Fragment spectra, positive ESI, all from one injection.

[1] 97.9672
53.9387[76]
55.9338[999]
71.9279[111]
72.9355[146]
Likely inorganic or metal-containing ion. Estimated probability 0.80. Retention time: 0.1 min.

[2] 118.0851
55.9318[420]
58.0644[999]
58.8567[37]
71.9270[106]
Ion formula C5H12NO2+; adduct and structure open. Estimated probability 0.97. Retention time: 0.3 min.
Peak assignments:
- 58.0644: C3H8N+ loss of C2H4O2

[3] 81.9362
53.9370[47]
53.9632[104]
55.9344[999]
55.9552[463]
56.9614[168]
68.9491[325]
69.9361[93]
Likely inorganic or metal-containing ion. Estimated probability 0.80. Retention time: 0.3 min.

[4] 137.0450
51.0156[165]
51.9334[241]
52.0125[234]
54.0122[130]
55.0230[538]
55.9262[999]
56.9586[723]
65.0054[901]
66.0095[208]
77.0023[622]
Ion formula C5H5N4O+; adduct and structure open. This scan alone may not settle the call. Some main peaks are unassigned, so the spectrum may be mixed. Retention time: 0.4 min.

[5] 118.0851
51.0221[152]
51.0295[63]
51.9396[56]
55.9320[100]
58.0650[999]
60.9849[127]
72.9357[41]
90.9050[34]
Ion formula C5H12NO2+; adduct and structure open. This scan alone may not settle the call. Estimated probability 0.96. Retention time: 0.5 min.
Peak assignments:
- 51.0221: C4H3+ loss of CH9NO2
- 58.0650: C3H8N+ loss of C2H4O2

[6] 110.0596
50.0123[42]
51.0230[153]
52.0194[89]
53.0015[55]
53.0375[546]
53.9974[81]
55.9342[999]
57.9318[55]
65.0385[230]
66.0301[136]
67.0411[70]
Ion formula C6H8NO+; adduct and structure open. Some main peaks are unassigned, so the spectrum may be mixed. Retention time: 0.5 min.

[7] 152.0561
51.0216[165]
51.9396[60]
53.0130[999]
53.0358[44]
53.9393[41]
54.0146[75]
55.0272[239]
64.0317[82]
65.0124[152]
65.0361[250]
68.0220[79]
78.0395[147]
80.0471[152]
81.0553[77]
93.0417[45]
Ion formula C5H6N5O+; adduct and structure open. This scan alone may not settle the call. Estimated probability 0.94. Retention time: 0.5 min.
Peak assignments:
- 53.0130: C2HN2+ loss of C3H5N3O
- 55.0272: C2H3N2+ loss of C3H3N3O
- 65.0124: C3HN2+ loss of C2H5N3O

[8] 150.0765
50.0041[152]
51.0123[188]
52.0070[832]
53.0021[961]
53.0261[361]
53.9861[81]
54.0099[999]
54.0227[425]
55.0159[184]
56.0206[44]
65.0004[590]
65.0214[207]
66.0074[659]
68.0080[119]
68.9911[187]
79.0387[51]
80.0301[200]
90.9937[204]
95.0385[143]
Likely formula C6H7N5 ([M+H]+, ion C6H8N5+). Estimated probability 0.74. Retention time: 0.5 min.
Candidates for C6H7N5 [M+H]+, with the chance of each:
- 6-amino-9-methyl-9H-purin-9-ium, CN1C=Nc2c(N)ncnc21 0.19
- 3-methyladenine, Cn1cnc(N)c2ncnc1-2 0.08
- CNc1ncnc2nc[nH]c12 0.07
- 7-Methyladenine, Cn1cnc2ncnc(N)c21 0.04
- none of these 0.62

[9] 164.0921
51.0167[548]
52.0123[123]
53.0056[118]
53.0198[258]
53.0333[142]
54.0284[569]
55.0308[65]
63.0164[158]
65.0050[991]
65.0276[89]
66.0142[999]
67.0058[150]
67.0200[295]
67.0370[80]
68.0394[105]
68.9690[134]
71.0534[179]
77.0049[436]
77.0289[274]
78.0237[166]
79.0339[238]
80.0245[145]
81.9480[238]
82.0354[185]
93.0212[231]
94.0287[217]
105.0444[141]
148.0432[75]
Ion formula C7H10N5+; adduct and structure open. This scan alone may not settle the call. Some main peaks are unassigned, so the spectrum may be mixed. Retention time: 0.6 min.

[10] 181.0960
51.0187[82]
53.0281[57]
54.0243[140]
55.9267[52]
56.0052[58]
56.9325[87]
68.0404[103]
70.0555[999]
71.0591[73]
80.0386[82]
Ion formula C9H13N2O2+; adduct and structure open. This scan alone may not settle the call. Some main peaks are unassigned, so the spectrum may be mixed. Retention time: 0.6 min.

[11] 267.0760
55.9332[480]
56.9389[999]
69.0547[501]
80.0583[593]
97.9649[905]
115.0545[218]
Best ion formula, uncertain: C15H11N2O3+. This scan alone may not settle the call. Some main peaks are unassigned, so the spectrum may be mixed. Retention time: 0.7 min.

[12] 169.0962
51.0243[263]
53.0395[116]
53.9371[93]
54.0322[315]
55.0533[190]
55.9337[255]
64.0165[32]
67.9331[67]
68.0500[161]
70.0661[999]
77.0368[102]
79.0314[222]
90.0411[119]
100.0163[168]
Best ion formula, uncertain: C8H13N2O2+. Estimated probability 0.73. Retention time: 0.7 min.
Peak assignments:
- 51.0243: C4H3+ loss of C4H10N2O2
- 53.0395: C4H5+ loss of C4H8N2O2
- 54.0322: C3H4N+ loss of C5H9NO2
- 55.0533: C4H7+ loss of C4H6N2O2
- 68.0500: C4H6N+ loss of C4H7NO2
- 70.0661: C4H8N+ loss of C4H5NO2
- 77.0368: C6H5+ loss of C2H8N2O2

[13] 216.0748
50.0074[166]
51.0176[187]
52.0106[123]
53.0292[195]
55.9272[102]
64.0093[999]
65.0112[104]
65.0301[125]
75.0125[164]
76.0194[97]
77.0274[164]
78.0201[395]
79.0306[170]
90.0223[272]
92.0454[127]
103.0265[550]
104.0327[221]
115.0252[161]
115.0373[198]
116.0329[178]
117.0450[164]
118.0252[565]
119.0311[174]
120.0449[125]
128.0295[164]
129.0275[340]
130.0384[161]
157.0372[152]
Best ion formula, uncertain: C11H10N3O2+. This scan alone may not settle the call. Some main peaks are unassigned, so the spectrum may be mixed. Retention time: 0.7 min.

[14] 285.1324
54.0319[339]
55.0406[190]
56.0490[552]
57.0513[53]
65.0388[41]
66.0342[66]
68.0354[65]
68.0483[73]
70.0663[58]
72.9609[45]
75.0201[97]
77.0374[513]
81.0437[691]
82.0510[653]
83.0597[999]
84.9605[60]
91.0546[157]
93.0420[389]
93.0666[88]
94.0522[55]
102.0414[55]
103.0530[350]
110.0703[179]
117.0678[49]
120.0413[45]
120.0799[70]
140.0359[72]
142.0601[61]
Small ions: 91.0546 C7H7+, 70.0663 C4H8N+, 66.0342 C4H4N+, 56.0490 C3H6N+. Retention time: 0.7 min.

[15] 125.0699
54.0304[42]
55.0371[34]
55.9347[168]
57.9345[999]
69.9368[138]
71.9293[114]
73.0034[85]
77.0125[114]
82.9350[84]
Best ion formula, uncertain: C6H9N2O+. This scan alone may not settle the call. Some main peaks are unassigned, so the spectrum may be mixed. Retention time: 0.8 min.

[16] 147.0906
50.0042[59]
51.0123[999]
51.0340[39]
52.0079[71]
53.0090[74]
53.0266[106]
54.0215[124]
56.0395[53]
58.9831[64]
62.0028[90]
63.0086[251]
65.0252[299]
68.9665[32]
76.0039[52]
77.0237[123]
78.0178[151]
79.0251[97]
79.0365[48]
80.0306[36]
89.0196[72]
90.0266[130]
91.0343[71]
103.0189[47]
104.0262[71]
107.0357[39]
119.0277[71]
Ion formula C9H11N2+; adduct and structure open. This ion alone may not settle the call. Some main peaks are unassigned, so the spectrum may be mixed. Retention time: 0.8 min.

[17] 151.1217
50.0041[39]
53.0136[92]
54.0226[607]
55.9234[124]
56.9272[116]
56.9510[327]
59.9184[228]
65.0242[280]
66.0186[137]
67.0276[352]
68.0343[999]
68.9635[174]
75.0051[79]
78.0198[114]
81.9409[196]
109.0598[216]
Best ion formula, uncertain: C9H15N2+. This scan alone may not settle the call. Some main peaks are unassigned, so the spectrum may be mixed. Retention time: 0.9 min.

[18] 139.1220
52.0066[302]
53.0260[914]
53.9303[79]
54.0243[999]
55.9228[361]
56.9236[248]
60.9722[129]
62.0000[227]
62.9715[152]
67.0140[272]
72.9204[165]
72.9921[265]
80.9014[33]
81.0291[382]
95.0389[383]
Best ion formula, uncertain: C8H15N2+. This scan alone may not settle the call. Some main peaks are unassigned, so the spectrum may be mixed. Retention time: 0.9 min.

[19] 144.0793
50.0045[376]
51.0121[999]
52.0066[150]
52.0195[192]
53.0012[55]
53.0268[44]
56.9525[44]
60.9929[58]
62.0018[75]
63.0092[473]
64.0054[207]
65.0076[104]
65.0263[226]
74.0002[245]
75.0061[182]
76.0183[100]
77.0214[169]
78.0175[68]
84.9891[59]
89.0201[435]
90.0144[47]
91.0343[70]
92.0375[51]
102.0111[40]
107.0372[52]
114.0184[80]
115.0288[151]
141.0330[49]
Ion formula C10H10N+; adduct and structure open. This scan alone may not settle the call. Some main peaks are unassigned, so the spectrum may be mixed. Retention time: 0.9 min.

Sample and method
Source: Antarctic bacteria
Acquired on: Agilent QTOF
Preparation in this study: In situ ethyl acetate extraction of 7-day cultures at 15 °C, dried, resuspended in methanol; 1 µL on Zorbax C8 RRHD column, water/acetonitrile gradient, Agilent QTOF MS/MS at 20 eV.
Medium: YES
Treatment: lipopolysaccharide (LPS)
Project: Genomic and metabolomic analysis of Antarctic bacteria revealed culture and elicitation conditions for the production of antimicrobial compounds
Tags: Metabolome, Antarctic, Bacteria
